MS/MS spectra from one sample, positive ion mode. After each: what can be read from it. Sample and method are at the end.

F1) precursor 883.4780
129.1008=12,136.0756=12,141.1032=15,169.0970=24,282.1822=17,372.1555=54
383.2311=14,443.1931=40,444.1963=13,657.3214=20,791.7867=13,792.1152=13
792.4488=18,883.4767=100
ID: By mass alone: 169.0970 C8H13N2O2+, 136.0756 C8H10NO+. No formula scored well. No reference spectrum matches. tR 4.7 min.

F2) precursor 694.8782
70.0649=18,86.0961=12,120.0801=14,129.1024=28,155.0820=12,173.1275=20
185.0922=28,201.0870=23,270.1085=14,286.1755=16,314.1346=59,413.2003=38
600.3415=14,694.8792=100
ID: By mass alone: 129.1024 C6H13N2O+, 86.0961 C5H12N+, 70.0649 C4H8N+. No formula scored well. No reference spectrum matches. tR 4.7 min.

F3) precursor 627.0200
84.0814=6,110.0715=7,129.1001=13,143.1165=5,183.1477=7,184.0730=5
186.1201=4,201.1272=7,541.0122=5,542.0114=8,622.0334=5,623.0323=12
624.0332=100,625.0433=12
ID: By mass alone: 110.0715 C5H8N3+, 84.0814 C5H10N+. No formula scored well. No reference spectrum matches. tR 4.7 min.

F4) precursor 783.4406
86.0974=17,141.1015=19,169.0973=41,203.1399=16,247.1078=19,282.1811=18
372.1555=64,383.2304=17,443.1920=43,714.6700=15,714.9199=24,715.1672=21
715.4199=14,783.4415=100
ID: By mass alone: 169.0973 C8H13N2O2+. No formula scored well. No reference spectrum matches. tR 4.8 min.

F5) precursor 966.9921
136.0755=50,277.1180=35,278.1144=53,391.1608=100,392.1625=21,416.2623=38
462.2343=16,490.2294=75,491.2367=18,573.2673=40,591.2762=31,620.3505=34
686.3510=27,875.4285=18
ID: By mass alone: 136.0755 C8H10NO+. No formula scored well. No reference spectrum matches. tR 4.8 min.

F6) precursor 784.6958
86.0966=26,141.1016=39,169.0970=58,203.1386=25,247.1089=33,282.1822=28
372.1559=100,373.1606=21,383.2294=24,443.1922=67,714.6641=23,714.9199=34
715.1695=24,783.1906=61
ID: By mass alone: 169.0970 C8H13N2O2+, 86.0966 C5H12N+. No formula scored well. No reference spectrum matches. tR 4.8 min.

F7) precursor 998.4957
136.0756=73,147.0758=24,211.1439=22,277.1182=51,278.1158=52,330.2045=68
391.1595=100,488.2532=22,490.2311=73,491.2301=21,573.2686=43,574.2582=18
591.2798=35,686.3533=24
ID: By mass alone: 147.0758 C5H11N2O3+, 136.0756 C8H10NO+. No formula scored well. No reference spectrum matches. tR 4.8 min.

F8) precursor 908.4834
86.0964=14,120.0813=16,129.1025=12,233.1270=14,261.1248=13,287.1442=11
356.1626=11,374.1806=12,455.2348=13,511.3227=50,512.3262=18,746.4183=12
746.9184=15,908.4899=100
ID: By mass alone: 129.1025 C6H13N2O+, 120.0813 C8H10N+, 86.0964 C5H12N+. No formula scored well. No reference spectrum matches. tR 4.9 min.

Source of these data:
Source given for the study: food metagenome
MS platform: maXis
Run details: method: C18 RP-UHPLC, positive polarity, Bruker maXis Impact; material: duck (breast) raw; extract: ethanol; treatment: raw
Study: GFOP - Food - Plate5 meat
Keywords: Global FoodOmics, food, metabolome, meat, raw, microbiome
MassIVE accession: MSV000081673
